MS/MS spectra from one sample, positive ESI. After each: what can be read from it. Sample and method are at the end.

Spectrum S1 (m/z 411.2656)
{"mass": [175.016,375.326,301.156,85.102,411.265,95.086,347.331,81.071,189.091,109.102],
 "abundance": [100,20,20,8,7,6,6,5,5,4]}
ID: Low-mass fragments fit 95.086 C7H11+, 85.102 C6H13+. Formula candidates: C23H40O4P+ (78% of fragment height). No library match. Elutes at 677 s.

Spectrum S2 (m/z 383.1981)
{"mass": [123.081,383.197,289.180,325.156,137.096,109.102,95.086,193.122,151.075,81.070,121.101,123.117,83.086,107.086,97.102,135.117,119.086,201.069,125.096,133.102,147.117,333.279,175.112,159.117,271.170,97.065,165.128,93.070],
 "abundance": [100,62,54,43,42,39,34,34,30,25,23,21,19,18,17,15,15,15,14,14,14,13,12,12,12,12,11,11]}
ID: Low-mass fragments fit 165.128 C11H17O+, 159.117 C12H15+, 147.117 C11H15+, 137.096 C9H13O+, 135.117 C10H15+, 133.102 C10H13+, 125.096 C8H13O+, 123.117 C9H15+, 119.086 C9H11+, 109.102 C8H13+, 107.086 C8H11+, 97.102 C7H13+, 97.065 C6H9O+, 95.086 C7H11+, 93.070 C7H9+, 83.086 C6H11+, 81.070 C6H9+. No formula scored well. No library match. Elutes at 680 s.

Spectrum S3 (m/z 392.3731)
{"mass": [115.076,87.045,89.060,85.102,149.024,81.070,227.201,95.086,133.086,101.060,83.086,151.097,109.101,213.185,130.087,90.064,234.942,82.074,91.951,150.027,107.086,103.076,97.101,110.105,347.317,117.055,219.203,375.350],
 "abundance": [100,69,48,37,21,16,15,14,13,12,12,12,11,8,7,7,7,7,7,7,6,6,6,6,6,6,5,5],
 "ann": ["C6H11O2+","C4H7O2+","","C6H13+","","C6H9+","","C7H11+","","C5H9O2+","C6H11+","C6H15O4+","C8H13+","C13H25O2+ (loss of C9H25NO2)","","","","","","","C8H11+","C5H11O2+","C7H13+","","C20H43O4+ (loss of C2H7N)","C5H9O3+","",""]}
ID: Ion formula probably C22H50NO4+. This scan alone may not settle the call. Estimated probability 0.70. Elutes at 681 s.
Ranked candidates for C22H46O4 [M+NH4]+: 2-[2-(2-hexadecoxyethoxy)ethoxy]ethanol, CCCCCCCCCCCCCCCCOCCOCCOCCO 0.31; none of these 0.69

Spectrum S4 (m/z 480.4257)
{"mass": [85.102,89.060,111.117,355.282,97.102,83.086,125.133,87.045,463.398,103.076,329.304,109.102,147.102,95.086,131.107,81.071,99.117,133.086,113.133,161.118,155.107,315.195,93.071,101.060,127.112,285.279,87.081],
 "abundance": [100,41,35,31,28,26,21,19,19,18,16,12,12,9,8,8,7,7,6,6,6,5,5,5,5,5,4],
 "ann": ["C6H13+","","C8H15+","","C7H13+","C6H11+","C9H17+","C4H7O2+","","C5H11O2+","","C8H13+","C7H15O3+","C7H11+","C7H15O2+","C6H9+","C7H15+","","C8H17+","C8H17O3+","C9H15O2+","","C7H9+","C5H9O2+","C8H15O+","","C5H11O+"]}
ID: Ion C26H58NO6+, likely [M+NH4]+ of C26H54O6; structure open. Estimated probability 0.82. Elutes at 681 s.

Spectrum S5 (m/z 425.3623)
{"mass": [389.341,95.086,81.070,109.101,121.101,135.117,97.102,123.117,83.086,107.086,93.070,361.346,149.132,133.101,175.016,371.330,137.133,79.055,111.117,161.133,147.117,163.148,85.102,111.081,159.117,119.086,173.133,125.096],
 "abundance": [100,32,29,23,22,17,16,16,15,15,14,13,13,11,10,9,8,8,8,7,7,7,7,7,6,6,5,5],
 "ann": ["","C7H11+","C6H9+","C8H13+","","C10H15+","C7H13+","C9H15+","C6H11+","C8H11+","C7H9+","","C11H17+","C10H13+","","","C10H17+","C6H7+","C8H15+","C12H17+","C11H15+","C12H19+","C6H13+","C7H11O+","C12H15+","C9H11+","C13H17+","C8H13O+"]}
ID: Ion formula C26H49O4+; adduct and structure open. Class: Fatty Acyls. Estimated probability 0.98. Elutes at 682 s.

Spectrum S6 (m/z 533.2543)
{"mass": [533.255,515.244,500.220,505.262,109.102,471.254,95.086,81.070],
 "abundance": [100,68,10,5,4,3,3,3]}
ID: Ion C33H33N4O3+, likely [M+H]+ of C33H32N4O3; structure open. Elutes at 684 s.

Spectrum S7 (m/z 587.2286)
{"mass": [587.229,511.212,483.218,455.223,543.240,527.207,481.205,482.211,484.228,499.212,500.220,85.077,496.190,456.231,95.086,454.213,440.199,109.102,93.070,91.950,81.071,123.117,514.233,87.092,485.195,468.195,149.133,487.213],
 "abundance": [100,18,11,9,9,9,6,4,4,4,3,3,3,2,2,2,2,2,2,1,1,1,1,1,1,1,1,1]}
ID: Ion C35H31N4O5+, likely [M+H]+ of C35H30N4O5; structure open. Elutes at 685 s.

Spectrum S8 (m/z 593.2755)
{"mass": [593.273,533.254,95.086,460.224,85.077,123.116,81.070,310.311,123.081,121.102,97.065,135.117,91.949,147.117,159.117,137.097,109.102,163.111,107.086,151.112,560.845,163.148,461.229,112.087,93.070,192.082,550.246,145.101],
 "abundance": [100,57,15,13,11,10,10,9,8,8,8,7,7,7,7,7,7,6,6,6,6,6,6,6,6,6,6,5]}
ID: Low-mass fragments fit 163.148 C12H19+, 159.117 C12H15+, 151.112 C10H15O+, 147.117 C11H15+, 145.101 C11H13+, 137.097 C9H13O+, 135.117 C10H15+, 112.087 C5H10N3+, 109.102 C8H13+, 107.086 C8H11+, 97.065 C6H9O+, 95.086 C7H11+, 93.070 C7H9+, 85.077 C4H9N2+, 81.070 C6H9+. No formula scored well. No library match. Elutes at 686 s.

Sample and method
Source given for the study: environmental samples
Mass spectrometer: Q Exactive
Study design: Twenty-five common xenobiotics were spiked at several amounts into coastal seawater and stored at pH 2 or pH 7 for 20 h. Samples were then extracted on PPL resin to test extraction efficiency and possible hydrolytic degradation.
Preparation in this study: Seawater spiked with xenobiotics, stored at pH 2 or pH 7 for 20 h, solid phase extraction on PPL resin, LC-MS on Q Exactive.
Sample metadata: treatment: xenobiotic mix spike; dose: 100 ng; time: 20 h; material: seawater extracted on PPL resin; setting: coastal seawater pier; storage ph: 2
Data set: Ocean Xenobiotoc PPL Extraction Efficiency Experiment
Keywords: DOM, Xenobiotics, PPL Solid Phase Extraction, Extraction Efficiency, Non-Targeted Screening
